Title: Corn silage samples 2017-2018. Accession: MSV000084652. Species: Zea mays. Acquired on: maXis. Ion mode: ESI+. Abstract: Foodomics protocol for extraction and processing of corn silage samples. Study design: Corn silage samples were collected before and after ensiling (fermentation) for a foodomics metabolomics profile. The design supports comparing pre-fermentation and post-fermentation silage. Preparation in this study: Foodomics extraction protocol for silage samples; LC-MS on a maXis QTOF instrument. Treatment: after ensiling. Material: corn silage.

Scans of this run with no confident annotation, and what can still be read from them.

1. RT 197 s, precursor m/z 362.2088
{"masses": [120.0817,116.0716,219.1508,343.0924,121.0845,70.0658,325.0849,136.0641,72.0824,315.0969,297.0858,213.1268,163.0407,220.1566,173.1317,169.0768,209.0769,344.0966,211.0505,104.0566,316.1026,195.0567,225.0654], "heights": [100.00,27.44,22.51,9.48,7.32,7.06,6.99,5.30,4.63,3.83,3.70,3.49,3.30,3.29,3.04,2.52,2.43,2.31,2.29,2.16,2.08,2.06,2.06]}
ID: [M+H]+ of C19H27N3O4; a weak lead is Phe-Val-Pro, CC(C)C(NC(=O)C(N)Cc1ccccc1)C(=O)N1CCCC1C(=O)O or something close to it. Class: Carboxylic acids and derivatives. (p = 0.53).
Ranked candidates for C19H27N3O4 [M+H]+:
Phe-Val-Pro, CC(C)C(NC(=O)C(N)Cc1ccccc1)C(=O)N1CCCC1C(=O)O (0.53)
Val-Phe-Pro, CC(C)C(N)C(=O)NC(Cc1ccccc1)C(=O)N1CCCC1C(=O)O (0.04)
none of these (0.43)
Fragment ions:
m/z 70.0658 C4H8N+
m/z 72.0824 C4H10N+
m/z 116.0716 C5H10NO2+
m/z 120.0817 C8H10N+
m/z 219.1508 C13H19N2O+

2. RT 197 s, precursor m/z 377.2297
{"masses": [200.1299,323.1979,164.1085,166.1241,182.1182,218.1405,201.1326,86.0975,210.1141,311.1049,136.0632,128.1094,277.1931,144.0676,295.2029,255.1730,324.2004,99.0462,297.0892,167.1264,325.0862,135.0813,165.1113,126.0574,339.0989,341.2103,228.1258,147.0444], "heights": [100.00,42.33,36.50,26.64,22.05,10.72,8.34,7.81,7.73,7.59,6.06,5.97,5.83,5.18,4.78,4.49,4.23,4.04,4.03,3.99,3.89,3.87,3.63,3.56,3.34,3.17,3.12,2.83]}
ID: C17H33N2O7+; most likely C17H32N2O7 as [M+H]+. No structure assigned. (p = 0.80).
Fragment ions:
m/z 86.0975 C5H12N+
m/z 99.0462 C5H7O2+
m/z 128.1094 C7H14NO+
m/z 144.0676 C6H10NO3+
m/z 164.1085 C10H14NO+
m/z 166.1241 C10H16NO+
m/z 182.1182 C10H16NO2+
m/z 200.1299 C10H18NO3+
m/z 218.1405 C10H20NO4+
m/z 255.1730 C13H23N2O3+
m/z 277.1931 C16H25N2O2+
m/z 295.2029 C16H27N2O3+
m/z 323.1979 C17H27N2O4+

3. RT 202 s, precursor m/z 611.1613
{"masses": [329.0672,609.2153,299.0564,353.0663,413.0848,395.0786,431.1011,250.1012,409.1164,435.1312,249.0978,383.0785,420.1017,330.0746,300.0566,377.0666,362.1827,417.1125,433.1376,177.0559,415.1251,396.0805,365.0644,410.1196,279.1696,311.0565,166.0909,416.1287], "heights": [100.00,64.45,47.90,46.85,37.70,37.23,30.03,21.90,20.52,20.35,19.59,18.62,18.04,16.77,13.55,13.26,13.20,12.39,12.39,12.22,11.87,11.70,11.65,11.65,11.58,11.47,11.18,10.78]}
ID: Best ion formula, uncertain: C27H31O16+. (p = 0.77).
Fragment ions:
m/z 177.0559 C10H9O3+
m/z 249.0978 C10H17O7+
m/z 299.0564 C16H11O6+
m/z 311.0565 C17H11O6+
m/z 329.0672 C17H13O7+
m/z 353.0663 C19H13O7+
m/z 383.0785 C20H15O8+
m/z 409.1164 C19H21O10+
m/z 415.1251 C18H23O11+
m/z 431.1011 C21H19O10+
m/z 433.1376 C18H25O12+
m/z 435.1312 C21H23O10+

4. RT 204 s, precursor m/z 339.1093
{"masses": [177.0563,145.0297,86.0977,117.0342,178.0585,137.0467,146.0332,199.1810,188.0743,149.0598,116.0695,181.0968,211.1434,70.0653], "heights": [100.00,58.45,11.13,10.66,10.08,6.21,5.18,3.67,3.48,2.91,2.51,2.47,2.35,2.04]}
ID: Neutral losses: C6H10O5 to 177.0563. Low-mass fragments fit 86.0977 C5H12N+. Formula: undetermined. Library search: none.

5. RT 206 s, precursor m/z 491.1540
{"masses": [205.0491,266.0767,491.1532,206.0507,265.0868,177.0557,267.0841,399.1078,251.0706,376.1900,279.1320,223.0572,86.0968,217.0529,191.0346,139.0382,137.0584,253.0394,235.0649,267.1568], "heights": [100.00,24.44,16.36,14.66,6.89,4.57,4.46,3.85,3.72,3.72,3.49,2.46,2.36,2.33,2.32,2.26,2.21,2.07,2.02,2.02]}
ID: C22H28NaO11+; most likely C22H28O11 as [M+Na]+. No structure assigned. This ion alone may not settle the call. (p = 0.88).
Fragment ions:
m/z 177.0557 C10H9O3+
m/z 205.0491 C9H10NaO4+
m/z 267.0841 C20H11O+
m/z 491.1532 C22H28NaO11+ precursor

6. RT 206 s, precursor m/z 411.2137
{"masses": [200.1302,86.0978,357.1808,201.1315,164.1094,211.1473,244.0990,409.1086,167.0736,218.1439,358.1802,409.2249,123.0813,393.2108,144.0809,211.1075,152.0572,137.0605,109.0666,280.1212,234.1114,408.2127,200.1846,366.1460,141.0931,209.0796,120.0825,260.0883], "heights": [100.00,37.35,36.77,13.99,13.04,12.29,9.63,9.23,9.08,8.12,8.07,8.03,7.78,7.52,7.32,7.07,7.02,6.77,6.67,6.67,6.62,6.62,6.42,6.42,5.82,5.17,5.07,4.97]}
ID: Neutral losses: 3 H2O to 357.1808. Low-mass fragments fit 164.1094 C10H14NO+, 141.0931 C8H13O2+, 120.0825 C8H10N+, 109.0666 C7H9O+, 86.0978 C5H12N+. Formula: undetermined. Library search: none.

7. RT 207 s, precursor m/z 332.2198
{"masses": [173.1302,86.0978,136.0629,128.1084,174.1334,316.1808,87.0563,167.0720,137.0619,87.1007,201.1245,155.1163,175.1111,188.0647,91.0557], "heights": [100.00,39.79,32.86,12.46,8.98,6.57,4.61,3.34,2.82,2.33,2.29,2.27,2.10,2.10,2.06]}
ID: [M+H]+ of C15H29N3O5; a weak lead is Ser-Ile-Leu, CCC(C)C(NC(=O)C(N)CO)C(=O)NC(CC(C)C)C(=O)O or something close to it. Class: Carboxylic acids and derivatives. (p = 0.50).
Ranked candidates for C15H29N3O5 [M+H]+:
Ser-Ile-Ile, CCC(C)C(NC(=O)C(NC(=O)C(N)CO)C(C)CC)C(=O)O (0.16)
Ser-Ile-Leu, CCC(C)C(NC(=O)C(N)CO)C(=O)NC(CC(C)C)C(=O)O (0.10)
Ser-Leu-Leu, CC(C)CC(NC(=O)C(CC(C)C)NC(=O)C(N)CO)C(=O)O (0.04)
Ser-Leu-Ile, CCC(C)C(NC(=O)C(CC(C)C)NC(=O)C(N)CO)C(=O)O (0.04)
none of these (0.66)
Fragment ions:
m/z 86.0978 C5H12N+
m/z 87.0563 C3H7N2O+
m/z 128.1084 C7H14NO+
m/z 136.0629 C4H10NO4+
m/z 173.1302 C8H17N2O2+

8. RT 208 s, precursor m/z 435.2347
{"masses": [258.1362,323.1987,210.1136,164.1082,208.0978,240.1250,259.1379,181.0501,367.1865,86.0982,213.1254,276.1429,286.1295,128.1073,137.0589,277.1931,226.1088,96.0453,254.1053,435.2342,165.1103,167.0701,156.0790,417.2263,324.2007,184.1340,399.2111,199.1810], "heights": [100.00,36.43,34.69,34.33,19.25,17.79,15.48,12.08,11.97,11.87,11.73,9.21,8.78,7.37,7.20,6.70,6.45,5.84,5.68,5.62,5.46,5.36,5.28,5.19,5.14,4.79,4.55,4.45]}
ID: Low-mass fragments fit 86.0982 C5H12N+. Formula: undetermined. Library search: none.

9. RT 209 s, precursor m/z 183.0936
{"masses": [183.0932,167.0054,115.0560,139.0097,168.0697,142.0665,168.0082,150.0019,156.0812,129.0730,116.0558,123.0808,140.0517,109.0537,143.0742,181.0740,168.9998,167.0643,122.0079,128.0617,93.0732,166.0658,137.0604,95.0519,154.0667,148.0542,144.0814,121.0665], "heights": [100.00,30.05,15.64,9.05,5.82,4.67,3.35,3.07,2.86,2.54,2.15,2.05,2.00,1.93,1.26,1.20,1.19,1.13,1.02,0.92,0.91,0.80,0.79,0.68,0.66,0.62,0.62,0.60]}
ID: Best ion formula, uncertain: C12H11N2+.

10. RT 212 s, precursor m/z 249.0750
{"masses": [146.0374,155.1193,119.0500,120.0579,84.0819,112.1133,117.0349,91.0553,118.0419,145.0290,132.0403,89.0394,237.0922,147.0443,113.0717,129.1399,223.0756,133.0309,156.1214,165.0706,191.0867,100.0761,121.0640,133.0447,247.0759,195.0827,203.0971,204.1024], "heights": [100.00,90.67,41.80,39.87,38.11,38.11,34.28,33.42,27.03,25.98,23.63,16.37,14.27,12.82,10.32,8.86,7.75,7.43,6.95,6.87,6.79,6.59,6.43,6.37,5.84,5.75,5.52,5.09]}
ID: Low-mass fragments fit 113.0717 C5H9N2O+, 91.0553 C7H7+, 89.0394 C7H5+, 84.0819 C5H10N+. Formula: undetermined. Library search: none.

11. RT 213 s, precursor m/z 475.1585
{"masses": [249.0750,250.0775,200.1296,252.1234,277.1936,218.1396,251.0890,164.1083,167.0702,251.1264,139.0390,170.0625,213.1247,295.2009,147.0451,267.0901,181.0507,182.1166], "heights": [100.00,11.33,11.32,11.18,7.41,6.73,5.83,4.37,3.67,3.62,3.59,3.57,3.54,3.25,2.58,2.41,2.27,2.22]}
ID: Best ion formula, uncertain: C22H28NaO10+. This scan alone may not settle the call. (p = 0.72).
Fragment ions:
m/z 249.0750 C11H14NaO5+
m/z 251.0890 C20H11+

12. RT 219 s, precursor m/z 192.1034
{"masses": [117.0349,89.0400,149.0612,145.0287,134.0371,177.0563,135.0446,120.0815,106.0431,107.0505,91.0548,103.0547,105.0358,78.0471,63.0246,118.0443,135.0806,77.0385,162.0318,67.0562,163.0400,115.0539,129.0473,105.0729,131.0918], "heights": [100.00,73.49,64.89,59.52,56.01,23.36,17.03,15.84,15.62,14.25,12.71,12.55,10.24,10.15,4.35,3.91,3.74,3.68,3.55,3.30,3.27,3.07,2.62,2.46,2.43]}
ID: Best ion formula, uncertain: C11H14NO2+. (p = 0.82).
Fragment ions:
m/z 63.0246 C5H3+
m/z 89.0400 C7H5+
m/z 91.0548 C7H7+
m/z 103.0547 C8H7+
m/z 105.0358 C7H5O+
m/z 107.0505 C7H7O+
m/z 117.0349 C8H5O+
m/z 120.0815 C8H10N+
m/z 135.0446 C8H7O2+
m/z 149.0612 C9H9O2+

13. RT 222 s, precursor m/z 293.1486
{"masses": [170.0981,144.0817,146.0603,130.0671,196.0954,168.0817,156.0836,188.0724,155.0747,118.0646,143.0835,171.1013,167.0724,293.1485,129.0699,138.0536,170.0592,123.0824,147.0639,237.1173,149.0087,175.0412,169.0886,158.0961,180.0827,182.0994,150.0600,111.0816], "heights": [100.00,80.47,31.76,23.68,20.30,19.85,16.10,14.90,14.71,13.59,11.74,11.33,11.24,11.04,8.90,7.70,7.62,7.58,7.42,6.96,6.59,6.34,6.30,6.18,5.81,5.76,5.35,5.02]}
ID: C13H22N2NaO4+; most likely C13H22N2O4 as [M+Na]+. No structure assigned. Class: Carboxylic acids and derivatives. This ion alone may not settle the call. (p = 0.86).
Fragment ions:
m/z 111.0816 C7H11O+
m/z 118.0646 C6H9NNa+
m/z 123.0824 C8H11O+
m/z 130.0671 C9H8N+
m/z 138.0536 C5H9NNaO2+
m/z 144.0817 C10H10N+
m/z 156.0836 C11H10N+
m/z 158.0961 C9H13NNa+
m/z 167.0724 C9H11O3+
m/z 168.0817 C12H10N+
m/z 169.0886 C9H13O3+
m/z 170.0981 C12H12N+
m/z 188.0724 C11H10NO2+
m/z 196.0954 C8H15NNaO3+
m/z 293.1485 C13H22N2NaO4+ precursor

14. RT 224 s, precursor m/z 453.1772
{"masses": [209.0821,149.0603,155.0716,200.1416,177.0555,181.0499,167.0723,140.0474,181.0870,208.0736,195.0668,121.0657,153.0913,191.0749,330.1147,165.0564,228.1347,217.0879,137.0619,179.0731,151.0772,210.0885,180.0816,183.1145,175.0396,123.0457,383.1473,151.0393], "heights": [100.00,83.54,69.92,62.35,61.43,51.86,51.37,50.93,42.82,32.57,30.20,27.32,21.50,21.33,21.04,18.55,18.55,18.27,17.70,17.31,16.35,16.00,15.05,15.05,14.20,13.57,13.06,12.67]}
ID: Best ion formula, uncertain: C22H29O10+. (p = 0.80).
Fragment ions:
m/z 121.0657 C8H9O+
m/z 123.0457 C7H7O2+
m/z 137.0619 C8H9O2+
m/z 149.0603 C9H9O2+
m/z 151.0393 C8H7O3+
m/z 151.0772 C9H11O2+
m/z 153.0913 C9H13O2+
m/z 155.0716 C8H11O3+
m/z 165.0564 C9H9O3+
m/z 167.0723 C9H11O3+
m/z 175.0396 C10H7O3+
m/z 177.0555 C10H9O3+
m/z 179.0731 C10H11O3+
m/z 181.0499 C9H9O4+
m/z 181.0870 C10H13O3+
m/z 195.0668 C10H11O4+
m/z 209.0821 C11H13O4+
m/z 217.0879 C13H13O3+

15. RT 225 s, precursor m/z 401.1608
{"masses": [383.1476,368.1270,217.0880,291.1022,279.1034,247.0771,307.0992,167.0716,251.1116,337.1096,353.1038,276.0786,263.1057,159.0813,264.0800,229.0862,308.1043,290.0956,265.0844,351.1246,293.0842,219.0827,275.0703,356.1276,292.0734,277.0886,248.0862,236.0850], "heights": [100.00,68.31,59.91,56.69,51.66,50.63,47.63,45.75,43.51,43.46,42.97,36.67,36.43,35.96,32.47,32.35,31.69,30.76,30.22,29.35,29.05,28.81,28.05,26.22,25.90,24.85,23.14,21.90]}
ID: C22H25O7+; most likely C22H24O7 as [M+H]+. No structure assigned. (p = 0.78).
Fragment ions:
m/z 159.0813 C11H11O+
m/z 167.0716 C9H11O3+
m/z 217.0880 C13H13O3+
m/z 219.0827 C16H11O+
m/z 229.0862 C14H13O3+
m/z 279.1034 C18H15O3+
m/z 291.1022 C19H15O3+
m/z 307.0992 C19H15O4+
m/z 337.1096 C20H17O5+
m/z 351.1246 C21H19O5+
m/z 353.1038 C20H17O6+

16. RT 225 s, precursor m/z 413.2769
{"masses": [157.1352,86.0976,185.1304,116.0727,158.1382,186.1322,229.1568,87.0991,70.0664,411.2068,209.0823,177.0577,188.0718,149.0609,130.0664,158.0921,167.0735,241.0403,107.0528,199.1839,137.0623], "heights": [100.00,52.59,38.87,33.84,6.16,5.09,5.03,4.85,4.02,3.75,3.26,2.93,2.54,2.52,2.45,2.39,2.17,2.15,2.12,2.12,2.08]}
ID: [M+H]+ of C20H36N4O5; a weak lead is CCC(C)C(N)C(=O)NC(CC(C)C)C(=O)NC(C)C(=O)N1CCCC1C(=O)O or something close to it. Class: Polypeptides. (p = 0.51).
Fragment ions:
m/z 70.0664 C4H8N+
m/z 86.0976 C5H12N+
m/z 116.0727 C5H10NO2+
m/z 157.1352 C8H17N2O+
m/z 185.1304 C9H17N2O2+
m/z 229.1568 C11H21N2O3+

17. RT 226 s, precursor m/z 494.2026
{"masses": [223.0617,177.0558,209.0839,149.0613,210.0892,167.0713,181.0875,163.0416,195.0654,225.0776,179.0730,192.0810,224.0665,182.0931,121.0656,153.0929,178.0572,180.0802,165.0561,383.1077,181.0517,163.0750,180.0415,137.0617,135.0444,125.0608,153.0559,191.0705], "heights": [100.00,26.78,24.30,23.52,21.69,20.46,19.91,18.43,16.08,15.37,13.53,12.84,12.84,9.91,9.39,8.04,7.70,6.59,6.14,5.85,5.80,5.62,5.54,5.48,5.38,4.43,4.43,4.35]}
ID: C24H32NO10+; most likely C24H28O10 as [M+NH4]+. No structure assigned. This scan alone may not settle the call. (p = 0.77).
Fragment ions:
m/z 121.0656 C8H9O+
m/z 125.0608 C7H9O2+
m/z 135.0444 C8H7O2+
m/z 137.0617 C8H9O2+
m/z 149.0613 C9H9O2+
m/z 153.0559 C8H9O3+
m/z 153.0929 C9H13O2+
m/z 163.0416 C9H7O3+
m/z 165.0561 C9H9O3+
m/z 167.0713 C9H11O3+
m/z 177.0558 C10H9O3+
m/z 179.0730 C10H11O3+
m/z 181.0517 C9H9O4+
m/z 181.0875 C10H13O3+
m/z 191.0705 C11H11O3+
m/z 192.0810 C14H10N+
m/z 195.0654 C10H11O4+
m/z 209.0839 C11H13O4+
m/z 223.0617 C11H11O5+
m/z 225.0776 C11H13O5+

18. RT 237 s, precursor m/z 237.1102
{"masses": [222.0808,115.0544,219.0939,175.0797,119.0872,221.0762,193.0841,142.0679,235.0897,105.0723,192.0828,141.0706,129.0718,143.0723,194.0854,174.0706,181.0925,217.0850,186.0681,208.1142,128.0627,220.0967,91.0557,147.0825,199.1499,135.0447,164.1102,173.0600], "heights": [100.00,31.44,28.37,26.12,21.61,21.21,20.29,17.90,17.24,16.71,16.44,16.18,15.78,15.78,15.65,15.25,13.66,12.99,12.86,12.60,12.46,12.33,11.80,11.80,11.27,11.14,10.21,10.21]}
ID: Formula: undetermined. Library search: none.

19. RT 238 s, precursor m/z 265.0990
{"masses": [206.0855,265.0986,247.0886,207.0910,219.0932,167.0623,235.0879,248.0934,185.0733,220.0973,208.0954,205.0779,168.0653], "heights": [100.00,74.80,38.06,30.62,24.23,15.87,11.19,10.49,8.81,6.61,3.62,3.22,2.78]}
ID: [M+H]+ of C16H12N2O2, probably Perlolyrine, OCc1ccc(-c2nccc3c2[nH]c2ccccc23)o1. (p = 0.74).
Ranked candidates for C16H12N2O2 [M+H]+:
Perlolyrine, OCc1ccc(-c2nccc3c2[nH]c2ccccc23)o1 (0.74)
none of these (0.26)
Fragment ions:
m/z 167.0623 C11H7N2+
m/z 185.0733 C11H9N2O+
m/z 219.0932 C15H11N2+
m/z 235.0879 C15H11N2O+
m/z 247.0886 C16H11N2O+
m/z 265.0986 C16H13N2O2+ precursor
